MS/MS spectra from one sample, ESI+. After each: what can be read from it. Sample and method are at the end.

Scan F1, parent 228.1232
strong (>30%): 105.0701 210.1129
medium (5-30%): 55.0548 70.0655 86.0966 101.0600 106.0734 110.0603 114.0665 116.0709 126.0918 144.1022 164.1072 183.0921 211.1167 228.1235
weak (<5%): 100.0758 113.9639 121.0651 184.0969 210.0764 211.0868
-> Mass differences fit H2O to 210.1129. Likely formula C11H17NO4 ([M+H]+, ion C11H18NO4+). A better scan would help confirm this. (p = 0.85). Elutes at 101 s.

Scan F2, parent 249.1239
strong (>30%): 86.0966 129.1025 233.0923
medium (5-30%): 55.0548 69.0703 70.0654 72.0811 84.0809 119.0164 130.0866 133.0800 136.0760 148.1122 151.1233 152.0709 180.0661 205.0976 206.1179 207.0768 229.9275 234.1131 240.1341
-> Mass differences fit C3H6 to 207.0768, HNCO to 206.1179. By mass alone: 129.1025 C6H13N2O+, 86.0966 C5H12N+, 84.0809 C5H10N+. Often a marker: 86.0966 (leucine or isoleucine immonium), 84.0809 (lysine or pipecolate immonium); isomers are possible. Ranked ion formulas (unconfirmed): C13H17N2O3+, score 0.49. Elutes at 102 s.

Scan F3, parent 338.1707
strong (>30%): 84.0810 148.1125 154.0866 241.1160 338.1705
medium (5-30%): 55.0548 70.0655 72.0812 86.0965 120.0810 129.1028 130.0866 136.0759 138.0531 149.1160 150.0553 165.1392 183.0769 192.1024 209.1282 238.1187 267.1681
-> Mass differences fit C5H7NO3 to 209.1282. By mass alone: 154.0866 C8H12NO2+, 148.1125 C10H14N+, 84.0810 C5H10N+. Often a marker: 84.0810 (lysine or pipecolate immonium); isomers are possible. Elutes at 102 s.

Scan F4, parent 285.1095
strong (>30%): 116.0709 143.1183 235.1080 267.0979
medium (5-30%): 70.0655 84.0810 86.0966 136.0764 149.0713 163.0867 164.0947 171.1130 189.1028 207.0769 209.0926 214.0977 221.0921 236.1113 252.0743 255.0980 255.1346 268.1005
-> Fragment formulas: 267.0979 C12H15N2O5+, 209.0926 C10H13N2O3+, 207.0769 C10H11N2O3+, 116.0709 C5H10NO2+, 86.0966 C5H12N+, 70.0655 C4H8N+. Ion formula probably C12H17N2O6+. (p = 0.70). Elutes at 108 s.

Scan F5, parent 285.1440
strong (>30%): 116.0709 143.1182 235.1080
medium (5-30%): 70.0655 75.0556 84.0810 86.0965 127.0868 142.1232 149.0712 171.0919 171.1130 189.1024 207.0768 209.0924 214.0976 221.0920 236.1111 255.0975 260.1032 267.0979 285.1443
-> By mass alone: 143.1182 C7H15N2O+, 116.0709 C5H10NO2+, 86.0965 C5H12N+. Often a marker: 86.0965 (leucine or isoleucine immonium); isomers are possible. Ranked ion formulas (unconfirmed): C13H21N2O5+, score 0.16. Elutes at 109 s.

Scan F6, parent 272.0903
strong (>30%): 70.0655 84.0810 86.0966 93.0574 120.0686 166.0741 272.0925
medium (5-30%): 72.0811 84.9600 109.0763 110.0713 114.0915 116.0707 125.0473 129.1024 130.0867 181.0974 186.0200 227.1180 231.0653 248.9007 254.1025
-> By mass alone: 86.0966 C5H12N+, 84.0810 C5H10N+, 70.0655 C4H8N+. Often a marker: 86.0966 (leucine or isoleucine immonium), 84.0810 (lysine or pipecolate immonium), 70.0655 (proline immonium); isomers are possible. Elutes at 110 s.

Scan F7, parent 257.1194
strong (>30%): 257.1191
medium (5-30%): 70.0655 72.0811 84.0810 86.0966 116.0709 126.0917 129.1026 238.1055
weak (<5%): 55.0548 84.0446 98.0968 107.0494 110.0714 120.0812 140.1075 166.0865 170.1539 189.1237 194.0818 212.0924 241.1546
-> By mass alone: 110.0714 C5H8N3+, 107.0494 C7H7O+, 55.0548 C4H7+. Elutes at 112 s.

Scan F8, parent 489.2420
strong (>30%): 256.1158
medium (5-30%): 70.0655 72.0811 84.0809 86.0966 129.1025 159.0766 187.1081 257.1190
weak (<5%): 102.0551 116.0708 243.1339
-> Ion formula probably C20H38N2NaO10+. Another ion of the same compound would help confirm this. (p = 0.62). Elutes at 112 s.

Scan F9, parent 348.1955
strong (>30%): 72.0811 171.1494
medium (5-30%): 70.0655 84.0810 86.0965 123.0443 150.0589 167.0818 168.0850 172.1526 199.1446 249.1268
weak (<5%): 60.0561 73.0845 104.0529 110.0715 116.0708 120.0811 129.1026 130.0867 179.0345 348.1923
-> Peaks explained: 199.1446 C10H19N2O2+, 171.1494 C9H19N2O+, 72.0811 C4H10N+. [M+H]+ of C15H29N3O4S; a weak lead is Val-Val-Met, CSCCC(NC(=O)C(NC(=O)C(N)C(C)C)C(C)C)C(=O)O or something close to it. (p = 0.54). Elutes at 114 s.
Structure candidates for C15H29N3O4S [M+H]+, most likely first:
Val-Val-Met, CSCCC(NC(=O)C(NC(=O)C(N)C(C)C)C(C)C)C(=O)O, p=0.54
something else, p=0.46

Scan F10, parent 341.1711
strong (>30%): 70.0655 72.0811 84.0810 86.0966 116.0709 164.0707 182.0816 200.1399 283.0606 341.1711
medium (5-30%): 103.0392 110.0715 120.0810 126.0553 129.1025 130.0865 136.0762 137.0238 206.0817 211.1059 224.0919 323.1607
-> Mass differences fit H2O to 323.1607. Fragments: 164.0707 C9H10NO2+, 86.0966 C5H12N+, 70.0655 C4H8N+. Ion formula probably C16H25N2O6+. (p = 0.82). Elutes at 136 s.

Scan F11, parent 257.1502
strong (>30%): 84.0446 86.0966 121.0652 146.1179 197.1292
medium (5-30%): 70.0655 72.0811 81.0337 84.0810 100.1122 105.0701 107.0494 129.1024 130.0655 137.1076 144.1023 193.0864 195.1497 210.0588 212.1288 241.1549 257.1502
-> Mass differences fit C2H4O2 to 197.1292. Ion formula probably C12H21N2O4+. Another ion of the same compound would help confirm this. (p = 0.68). Elutes at 137 s.

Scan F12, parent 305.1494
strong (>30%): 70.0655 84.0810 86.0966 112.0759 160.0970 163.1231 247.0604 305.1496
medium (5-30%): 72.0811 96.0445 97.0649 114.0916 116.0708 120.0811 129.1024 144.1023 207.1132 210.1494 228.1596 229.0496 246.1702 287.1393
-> Mass differences fit H2O to 287.1393. Ion formula probably C16H21N2O4+. Another ion of the same compound would help confirm this. (p = 0.70). Elutes at 138 s.

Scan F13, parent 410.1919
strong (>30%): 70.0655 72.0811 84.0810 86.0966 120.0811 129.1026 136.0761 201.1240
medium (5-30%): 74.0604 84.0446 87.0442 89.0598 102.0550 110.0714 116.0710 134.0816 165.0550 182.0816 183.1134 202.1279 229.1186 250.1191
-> Fragments: 201.1240 C9H17N2O3+, 136.0761 C8H10NO+, 86.0966 C5H12N+. [M+H]+ of C19H27N3O7; a weak lead is Asp-Ile-Tyr, CCC(C)C(NC(=O)C(N)CC(=O)O)C(=O)NC(Cc1ccc(O)cc1)C(=O)O or something close to it. Likely class: Polypeptides. (p = 0.52). Elutes at 141 s.
Structure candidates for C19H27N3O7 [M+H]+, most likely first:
Asp-Ile-Tyr, CCC(C)C(NC(=O)C(N)CC(=O)O)C(=O)NC(Cc1ccc(O)cc1)C(=O)O, p=0.32
Asp-Leu-Tyr, CC(C)CC(NC(=O)C(N)CC(=O)O)C(=O)NC(Cc1ccc(O)cc1)C(=O)O, p=0.08
something else, p=0.60

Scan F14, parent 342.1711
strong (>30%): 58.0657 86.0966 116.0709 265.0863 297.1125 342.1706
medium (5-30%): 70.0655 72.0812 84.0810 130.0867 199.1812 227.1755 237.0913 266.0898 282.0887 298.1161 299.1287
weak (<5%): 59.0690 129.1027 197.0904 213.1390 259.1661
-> Mass differences fit C2H7N to 297.1125. Composition C20H24NO4+; not identified further. Likely class: Aporphines. (p = 1.00). Elutes at 149 s.
Structure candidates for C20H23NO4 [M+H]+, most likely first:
Magnoflorine, COc1cc2c3c(c1[O-])-c1c(ccc(OC)c1O)CC3[N+](C)(C)CC2, p=0.30
something else, p=0.70

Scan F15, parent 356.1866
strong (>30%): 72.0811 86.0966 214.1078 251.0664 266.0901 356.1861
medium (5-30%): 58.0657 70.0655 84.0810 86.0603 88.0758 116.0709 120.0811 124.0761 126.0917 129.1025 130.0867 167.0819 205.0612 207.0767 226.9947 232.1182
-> Ion formula probably C21H26NO4+. The call may need more than this one scan. (p = 0.61). Elutes at 151 s.

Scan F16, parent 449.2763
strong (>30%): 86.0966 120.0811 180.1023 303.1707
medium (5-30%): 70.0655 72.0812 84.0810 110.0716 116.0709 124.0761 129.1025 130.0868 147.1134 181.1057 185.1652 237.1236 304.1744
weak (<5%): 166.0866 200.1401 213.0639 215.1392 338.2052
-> By mass alone: 120.0811 C8H10N+, 86.0966 C5H12N+, 70.0655 C4H8N+. Often a marker: 120.0811 (phenylalanine immonium), 86.0966 (leucine or isoleucine immonium), 70.0655 (proline immonium); isomers are possible. Ranked ion formulas (unconfirmed): C23H37N4O5+, score 0.34. Elutes at 165 s.

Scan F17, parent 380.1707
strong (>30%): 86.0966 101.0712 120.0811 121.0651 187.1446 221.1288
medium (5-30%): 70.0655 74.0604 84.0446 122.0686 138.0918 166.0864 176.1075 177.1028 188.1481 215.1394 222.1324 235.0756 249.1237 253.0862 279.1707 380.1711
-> By mass alone: 121.0651 C8H9O+, 120.0811 C8H10N+, 86.0966 C5H12N+. Often a marker: 120.0811 (phenylalanine immonium), 86.0966 (leucine or isoleucine immonium); isomers are possible. Elutes at 167 s.

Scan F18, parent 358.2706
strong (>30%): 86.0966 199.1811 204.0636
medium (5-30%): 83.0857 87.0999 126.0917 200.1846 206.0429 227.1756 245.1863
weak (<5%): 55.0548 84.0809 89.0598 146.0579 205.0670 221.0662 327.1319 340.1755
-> Main product ions: 199.1811 C11H23N2O+, 126.0917 C7H12NO+, 86.0966 C5H12N+. [M+H]+ of C18H35N3O4; a weak lead is Leu-Leu-Ile, CCC(C)C(NC(=O)C(CC(C)C)NC(=O)C(N)CC(C)C)C(=O)O or something close to it. (p = 0.50). Elutes at 176 s.

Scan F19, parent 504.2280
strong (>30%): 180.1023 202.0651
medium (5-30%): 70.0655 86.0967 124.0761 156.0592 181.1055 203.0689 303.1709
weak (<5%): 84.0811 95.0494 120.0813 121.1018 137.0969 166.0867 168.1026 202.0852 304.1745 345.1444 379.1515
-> By mass alone: 124.0761 C7H10NO+, 86.0967 C5H12N+, 70.0655 C4H8N+. Elutes at 196 s.

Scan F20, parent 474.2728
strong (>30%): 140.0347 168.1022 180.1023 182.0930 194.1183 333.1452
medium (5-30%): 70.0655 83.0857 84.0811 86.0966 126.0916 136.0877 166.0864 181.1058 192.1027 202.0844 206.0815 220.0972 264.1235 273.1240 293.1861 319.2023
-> By mass alone: 140.0347 C6H6NO3+, 126.0916 C7H12NO+, 86.0966 C5H12N+. Often a marker: 86.0966 (leucine or isoleucine immonium); isomers are possible. Elutes at 197 s.

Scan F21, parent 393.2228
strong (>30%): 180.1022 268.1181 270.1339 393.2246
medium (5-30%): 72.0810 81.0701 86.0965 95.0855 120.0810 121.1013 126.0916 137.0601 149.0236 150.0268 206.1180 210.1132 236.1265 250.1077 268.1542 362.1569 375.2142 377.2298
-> Ranked ion formulas (unconfirmed): C17H33N2O8+, score 0.51. Top candidate: [M+H]+ of C17H32N2O8. If C17H33N2O8+: peaks explained: 210.1132 C11H16NO3+, 180.1022 C10H14NO2+, 149.0236 C8H5O3+, 137.0601 C8H9O2+, 126.0916 C7H12NO+, 120.0810 C8H10N+. Elutes at 201 s.

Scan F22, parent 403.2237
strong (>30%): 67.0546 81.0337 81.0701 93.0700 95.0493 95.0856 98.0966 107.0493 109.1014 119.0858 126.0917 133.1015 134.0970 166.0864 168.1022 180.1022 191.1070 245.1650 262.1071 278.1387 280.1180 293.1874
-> Fragment formulas: 278.1387 C15H20NO4+, 168.1022 C9H14NO2+, 109.1014 C8H13+, 81.0337 C5H5O+. Ion formula probably C22H31N2O5+. (p = 0.68). Elutes at 213 s.

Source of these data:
Organism or sample type: Homo sapiens
Acquired on: Q Exactive
Preparation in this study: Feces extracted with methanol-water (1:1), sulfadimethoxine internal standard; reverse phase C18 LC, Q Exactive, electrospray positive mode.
Material form: lyophilized
Material: feces
Method: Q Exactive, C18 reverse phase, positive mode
Treatment: omnivore diet
Extract: methanol-water (1:1)
Study: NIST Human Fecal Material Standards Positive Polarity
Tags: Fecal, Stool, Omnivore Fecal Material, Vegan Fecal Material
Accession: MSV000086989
